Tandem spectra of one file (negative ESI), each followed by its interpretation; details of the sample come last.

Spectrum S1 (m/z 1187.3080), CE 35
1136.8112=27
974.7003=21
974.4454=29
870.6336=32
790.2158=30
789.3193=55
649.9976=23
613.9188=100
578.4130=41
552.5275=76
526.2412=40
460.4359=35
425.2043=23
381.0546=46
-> Tentative composition C54H59O30-. Much of the strong signal is not assigned to this ion. tR 2836 s.

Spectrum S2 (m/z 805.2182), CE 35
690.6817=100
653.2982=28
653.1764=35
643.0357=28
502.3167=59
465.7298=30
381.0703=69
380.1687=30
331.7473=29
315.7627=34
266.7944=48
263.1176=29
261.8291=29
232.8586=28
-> Tentative composition C37H41O20-. This scan alone may not settle the call. Much of the strong signal is not assigned to this ion. tR 3265 s.

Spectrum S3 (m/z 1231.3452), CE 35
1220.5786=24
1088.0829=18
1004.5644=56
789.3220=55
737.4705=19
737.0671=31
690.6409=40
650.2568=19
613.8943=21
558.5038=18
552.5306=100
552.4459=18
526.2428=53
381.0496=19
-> Tentative composition C60H63O28-. This ion alone may not settle the call. Much of the strong signal is not assigned to this ion. tR 3402 s.

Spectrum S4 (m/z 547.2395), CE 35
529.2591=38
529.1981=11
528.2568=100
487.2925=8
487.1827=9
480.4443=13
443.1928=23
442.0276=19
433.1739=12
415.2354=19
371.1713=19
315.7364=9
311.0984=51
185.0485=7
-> Tentative composition C25H39O13-. Much of the strong signal is not assigned to this ion. tR 2662 s.

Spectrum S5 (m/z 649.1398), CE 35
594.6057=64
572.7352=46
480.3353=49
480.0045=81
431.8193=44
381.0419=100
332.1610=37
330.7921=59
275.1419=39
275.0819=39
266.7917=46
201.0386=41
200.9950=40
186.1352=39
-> Tentative composition C29H29O17-. This scan alone may not settle the call. Much of the strong signal is not assigned to this ion. tR 2857 s.

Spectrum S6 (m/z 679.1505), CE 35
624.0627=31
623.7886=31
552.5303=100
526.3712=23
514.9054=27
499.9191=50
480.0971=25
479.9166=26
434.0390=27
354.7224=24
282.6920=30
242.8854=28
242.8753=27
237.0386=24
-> Tentative composition C30H31O18-. This scan alone may not settle the call. Much of the strong signal is not assigned to this ion. tR 2975 s.

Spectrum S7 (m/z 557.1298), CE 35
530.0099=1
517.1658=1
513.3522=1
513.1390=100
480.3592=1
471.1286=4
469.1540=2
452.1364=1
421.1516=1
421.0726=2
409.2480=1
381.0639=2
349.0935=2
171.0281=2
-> Tentative composition C27H25O13-. Confidence 0.60. tR 3348 s.
Peak assignments: 513.1390 = C26H25O11-

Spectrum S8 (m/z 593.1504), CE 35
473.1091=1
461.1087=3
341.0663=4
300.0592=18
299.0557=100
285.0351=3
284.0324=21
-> [M-H]- of C27H30O15; probably 3'-Methoxyapiin, COc1cc(-c2cc(=O)c3c(O)cc(OC4OC(CO)C(O)C(O)C4OC4OCC(O)(CO)C4O)cc3o2)ccc1O or a near isomer. Confidence 0.76. tR 2818 s.
Peak assignments: 284.0324 = C15H8O6-• | 299.0557 = C16H11O6-

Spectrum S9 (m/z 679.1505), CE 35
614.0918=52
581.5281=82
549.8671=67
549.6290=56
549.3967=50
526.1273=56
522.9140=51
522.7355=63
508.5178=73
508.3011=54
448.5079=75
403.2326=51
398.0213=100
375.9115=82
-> Tentative composition C30H31O18-. This scan alone may not settle the call. Much of the strong signal is not assigned to this ion. tR 2987 s.

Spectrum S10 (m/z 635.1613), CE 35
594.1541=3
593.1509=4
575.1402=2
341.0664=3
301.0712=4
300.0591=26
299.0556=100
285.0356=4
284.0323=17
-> [M-H]- of C29H32O16; a weak lead is COc1ccc(-c2cc(=O)c3c(O)cc(OC4OC(COC(C)=O)C(O)C(O)C4OC4OCC(O)(CO)C4O)cc3o2)cc1O or something close to it. Class: Flavonoids. Confidence 0.53. tR 2965 s.
Peak assignments: 284.0323 = C15H8O6-• | 299.0556 = C16H11O6- | 593.1509 = C27H29O15-

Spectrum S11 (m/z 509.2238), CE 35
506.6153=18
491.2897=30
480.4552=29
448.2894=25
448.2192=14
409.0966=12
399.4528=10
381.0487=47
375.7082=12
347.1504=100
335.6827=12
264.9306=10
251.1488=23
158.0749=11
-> Tentative composition C22H37O13-. Much of the strong signal is not assigned to this ion. tR 2541 s.

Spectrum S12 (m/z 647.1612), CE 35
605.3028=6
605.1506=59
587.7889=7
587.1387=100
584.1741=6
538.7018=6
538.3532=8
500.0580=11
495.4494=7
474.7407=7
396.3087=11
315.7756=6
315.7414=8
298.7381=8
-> Tentative composition C30H31O16-. Confidence 0.68. tR 3005 s.
Peak assignments: 500.0580 = C23H16O13-• | 587.1387 = C28H27O14- | 605.1506 = C28H29O15-

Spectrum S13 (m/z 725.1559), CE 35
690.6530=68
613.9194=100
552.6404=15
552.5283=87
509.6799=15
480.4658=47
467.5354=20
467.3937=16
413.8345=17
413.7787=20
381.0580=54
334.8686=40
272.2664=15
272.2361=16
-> Tentative composition C31H33O20-. This scan alone may not settle the call. Much of the strong signal is not assigned to this ion. tR 2408 s.

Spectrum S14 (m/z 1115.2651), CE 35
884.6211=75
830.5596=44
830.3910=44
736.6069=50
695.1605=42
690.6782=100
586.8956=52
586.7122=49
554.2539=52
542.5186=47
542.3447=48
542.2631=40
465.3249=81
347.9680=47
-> Tentative composition C54H51O26-. This ion alone may not settle the call. Much of the strong signal is not assigned to this ion. tR 3364 s.

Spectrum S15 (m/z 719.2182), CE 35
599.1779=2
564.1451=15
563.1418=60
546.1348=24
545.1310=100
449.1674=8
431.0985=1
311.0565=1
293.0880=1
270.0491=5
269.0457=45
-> Ion C34H39O17-, likely [M-H]- of C34H40O17; structure open. Confidence 0.74. tR 3161 s.
Peak assignments: 269.0457 = C15H9O5- | 449.1674 = C19H29O12- | 545.1310 = C26H25O13- | 563.1418 = C26H27O14-

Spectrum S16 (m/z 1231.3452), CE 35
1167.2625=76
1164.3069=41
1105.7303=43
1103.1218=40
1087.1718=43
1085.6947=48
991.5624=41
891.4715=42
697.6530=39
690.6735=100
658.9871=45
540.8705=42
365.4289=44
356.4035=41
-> Tentative composition C60H63O28-. This ion alone may not settle the call. Much of the strong signal is not assigned to this ion. tR 3398 s.

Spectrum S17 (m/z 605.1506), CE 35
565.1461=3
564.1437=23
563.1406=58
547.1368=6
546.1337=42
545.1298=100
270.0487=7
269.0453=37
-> Tentative composition C28H29O15-. This scan alone may not settle the call. Confidence 0.77. tR 2867 s.
Peak assignments: 269.0453 = C15H9O5- | 545.1298 = C26H25O13- | 563.1406 = C26H27O14-

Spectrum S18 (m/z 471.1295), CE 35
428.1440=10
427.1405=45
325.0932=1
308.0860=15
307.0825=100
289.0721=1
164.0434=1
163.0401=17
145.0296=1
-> [M-H]- of C24H24O10; a weak lead is O=C(C=Cc1ccc(O)cc1)OCC1OC(OC(=O)C=Cc2ccc(O)cc2)C(O)C(O)C1O or something close to it. Confidence 0.64. tR 3381 s.
Peak assignments: 163.0401 = C9H7O3- | 307.0825 = C15H15O7- | 427.1405 = C23H23O8-

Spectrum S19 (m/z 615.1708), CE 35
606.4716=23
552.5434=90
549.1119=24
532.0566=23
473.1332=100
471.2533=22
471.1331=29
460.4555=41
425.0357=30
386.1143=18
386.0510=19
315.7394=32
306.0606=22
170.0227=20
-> Ion formula C30H31O14-; adduct and structure open. This scan alone may not settle the call. Much of the strong signal is not assigned to this ion. tR 3405 s.

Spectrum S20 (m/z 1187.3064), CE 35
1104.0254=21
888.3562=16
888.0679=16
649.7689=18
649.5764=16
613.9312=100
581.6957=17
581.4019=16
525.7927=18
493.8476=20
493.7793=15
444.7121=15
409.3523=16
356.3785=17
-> Tentative composition C54H59O30-. This scan alone may not settle the call. Much of the strong signal is not assigned to this ion. tR 2840 s.

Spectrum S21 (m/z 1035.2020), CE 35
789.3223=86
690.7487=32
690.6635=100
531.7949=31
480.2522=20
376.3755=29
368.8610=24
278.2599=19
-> Tentative composition C48H43O26-. This scan alone may not settle the call. Much of the strong signal is not assigned to this ion. tR 3058 s.

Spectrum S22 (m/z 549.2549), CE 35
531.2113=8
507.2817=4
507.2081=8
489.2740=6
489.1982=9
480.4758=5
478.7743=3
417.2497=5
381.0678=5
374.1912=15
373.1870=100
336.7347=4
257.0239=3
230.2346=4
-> Tentative composition C25H41O13-. Confidence 0.81. tR 2727 s.
Peak assignments: 373.1870 = C18H29O8- | 381.0678 = C13H17O13- | 417.2497 = C21H37O8- | 489.1982 = C22H33O12- | 507.2081 = C22H35O13-

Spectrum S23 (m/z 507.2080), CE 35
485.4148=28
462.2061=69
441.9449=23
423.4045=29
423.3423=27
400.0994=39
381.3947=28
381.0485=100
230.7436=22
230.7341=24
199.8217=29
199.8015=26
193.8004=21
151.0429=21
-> Tentative composition C22H35O13-. This scan alone may not settle the call. Much of the strong signal is not assigned to this ion. tR 2514 s.

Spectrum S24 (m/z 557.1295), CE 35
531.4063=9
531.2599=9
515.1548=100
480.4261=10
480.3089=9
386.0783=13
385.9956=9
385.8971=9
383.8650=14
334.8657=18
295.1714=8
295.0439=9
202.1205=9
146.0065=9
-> Tentative composition C27H25O13-. This scan alone may not settle the call. Much of the strong signal is not assigned to this ion. tR 3368 s.

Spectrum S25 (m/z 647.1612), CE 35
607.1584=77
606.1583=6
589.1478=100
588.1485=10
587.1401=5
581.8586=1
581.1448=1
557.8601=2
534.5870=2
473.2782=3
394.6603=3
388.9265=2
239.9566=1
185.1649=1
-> Ion formula C30H31O16-; adduct and structure open. This scan alone may not settle the call. Much of the strong signal is not assigned to this ion. tR 3007 s.

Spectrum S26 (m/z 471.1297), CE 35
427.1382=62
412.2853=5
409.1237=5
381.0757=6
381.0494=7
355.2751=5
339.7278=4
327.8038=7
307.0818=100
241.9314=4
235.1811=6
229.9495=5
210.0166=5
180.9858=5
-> Tentative composition C24H23O10-. Confidence 0.57. tR 3303 s.
Peak assignments: 307.0818 = C15H15O7- | 381.0757 = C24H13O5- | 427.1382 = C23H23O8-

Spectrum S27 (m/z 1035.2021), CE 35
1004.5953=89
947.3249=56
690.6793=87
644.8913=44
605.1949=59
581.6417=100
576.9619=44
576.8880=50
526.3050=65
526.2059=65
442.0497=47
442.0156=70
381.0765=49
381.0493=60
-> Tentative composition C48H43O26-. This scan alone may not settle the call. Much of the strong signal is not assigned to this ion. tR 3035 s.

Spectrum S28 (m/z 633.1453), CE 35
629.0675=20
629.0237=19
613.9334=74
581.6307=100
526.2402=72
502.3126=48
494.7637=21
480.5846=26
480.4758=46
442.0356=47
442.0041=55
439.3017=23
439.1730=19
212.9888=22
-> Tentative composition C29H29O16-. This scan alone may not settle the call. Much of the strong signal is not assigned to this ion. tR 3226 s.

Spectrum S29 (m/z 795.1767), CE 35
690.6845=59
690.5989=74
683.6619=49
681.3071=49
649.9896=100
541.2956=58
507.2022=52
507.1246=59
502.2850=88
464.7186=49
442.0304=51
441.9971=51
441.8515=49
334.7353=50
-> Tentative composition C38H35O19-. This scan alone may not settle the call. Much of the strong signal is not assigned to this ion. tR 3190 s.

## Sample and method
Listed for the study as a whole: Petroselinum crispum, blank sample
Acquired on: LTQ-FT (Thermo Fisher Scientific)
This injection: organism: Petroselinum crispum; treatment: greenhouse grown; cultivar: Paramount
Dataset: LC-MS analysis of parsley
